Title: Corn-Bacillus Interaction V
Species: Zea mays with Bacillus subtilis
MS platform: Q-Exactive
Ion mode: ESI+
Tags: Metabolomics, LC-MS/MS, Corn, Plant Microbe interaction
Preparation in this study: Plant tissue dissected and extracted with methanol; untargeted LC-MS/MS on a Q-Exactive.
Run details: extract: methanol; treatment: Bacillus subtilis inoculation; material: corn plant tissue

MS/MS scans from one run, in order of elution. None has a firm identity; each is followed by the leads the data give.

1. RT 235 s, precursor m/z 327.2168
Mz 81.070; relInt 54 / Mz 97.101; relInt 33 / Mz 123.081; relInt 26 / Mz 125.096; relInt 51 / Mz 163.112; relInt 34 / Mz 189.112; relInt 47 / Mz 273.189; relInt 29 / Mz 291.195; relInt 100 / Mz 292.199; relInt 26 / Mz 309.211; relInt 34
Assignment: Likely formula C18H30O5 ([M+H]+, ion C18H31O5+).
Assigned peaks: m/z 291.195 C18H27O3+; m/z 189.112 C9H17O4+; m/z 163.112 C11H15O+; m/z 125.096 C8H13O+; m/z 123.081 C8H11O+; m/z 97.101 C7H13+; m/z 81.070 C6H9+

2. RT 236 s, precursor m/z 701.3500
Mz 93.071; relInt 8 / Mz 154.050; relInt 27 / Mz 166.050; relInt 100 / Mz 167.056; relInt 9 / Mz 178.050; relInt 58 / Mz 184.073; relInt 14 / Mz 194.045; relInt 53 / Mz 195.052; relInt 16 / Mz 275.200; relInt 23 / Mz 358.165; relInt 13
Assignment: Ranked ion formulas (unconfirmed): C40H47F2N4O5+ (100% of fragment height); C43H46FN4O4+ (100% of fragment height). The first would be C40H46F2N4O5 as [M+H]+. Assuming C40H47F2N4O5+: assigned ions: 358.165 C20H24NO5+, 184.073 C4H11FN3O4+, 154.050 C7H8NO3+.

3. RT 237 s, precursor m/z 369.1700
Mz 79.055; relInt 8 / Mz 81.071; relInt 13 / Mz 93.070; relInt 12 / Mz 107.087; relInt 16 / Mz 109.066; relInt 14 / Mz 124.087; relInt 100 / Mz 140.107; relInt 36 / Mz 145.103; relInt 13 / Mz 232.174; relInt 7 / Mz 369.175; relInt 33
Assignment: By mass alone: 93.070 C7H9+, 81.071 C6H9+, 79.055 C6H7+.

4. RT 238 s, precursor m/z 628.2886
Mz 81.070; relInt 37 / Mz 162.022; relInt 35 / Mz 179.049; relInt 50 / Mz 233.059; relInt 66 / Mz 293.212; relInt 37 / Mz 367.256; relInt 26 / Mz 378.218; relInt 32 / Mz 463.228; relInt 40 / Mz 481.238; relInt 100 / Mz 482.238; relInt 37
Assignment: By mass alone: 81.070 C6H9+. Ranked ion formulas (unconfirmed): C30H47NO11P+ (96% of fragment height).

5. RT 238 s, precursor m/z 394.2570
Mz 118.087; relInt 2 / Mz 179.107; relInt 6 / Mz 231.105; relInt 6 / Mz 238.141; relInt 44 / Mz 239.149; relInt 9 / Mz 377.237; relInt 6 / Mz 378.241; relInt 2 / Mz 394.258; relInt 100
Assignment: Best ion formula, uncertain: C20H37NNaO5+. Another ion of the same compound would help confirm this.
Assigned peaks: m/z 394.258 precursor; m/z 238.141 C11H21NNaO3+; m/z 179.107 C11H15O2+; m/z 118.087 C5H12NO2+

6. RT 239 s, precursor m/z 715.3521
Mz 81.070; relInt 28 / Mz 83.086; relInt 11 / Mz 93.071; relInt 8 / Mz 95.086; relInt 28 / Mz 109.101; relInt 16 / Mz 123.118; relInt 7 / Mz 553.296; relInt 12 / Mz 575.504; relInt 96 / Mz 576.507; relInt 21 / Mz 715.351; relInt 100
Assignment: Best ion formula, uncertain: C33H56NaO15+. Another ion of the same compound would help confirm this.

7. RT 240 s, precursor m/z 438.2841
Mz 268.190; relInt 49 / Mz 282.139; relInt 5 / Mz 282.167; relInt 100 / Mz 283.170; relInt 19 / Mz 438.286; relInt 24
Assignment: Best ion formula, uncertain: C22H41NNaO6+. Another ion of the same compound would help confirm this.
Assigned peaks: m/z 438.286 precursor; m/z 282.167 C13H25NNaO4+; m/z 268.190 C15H26NO3+

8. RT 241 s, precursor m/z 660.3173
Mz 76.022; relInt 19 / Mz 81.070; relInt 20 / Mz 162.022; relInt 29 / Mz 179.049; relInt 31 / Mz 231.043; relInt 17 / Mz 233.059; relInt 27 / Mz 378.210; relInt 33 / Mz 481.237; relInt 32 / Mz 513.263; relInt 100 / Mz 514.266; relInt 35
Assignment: By mass alone: 81.070 C6H9+.
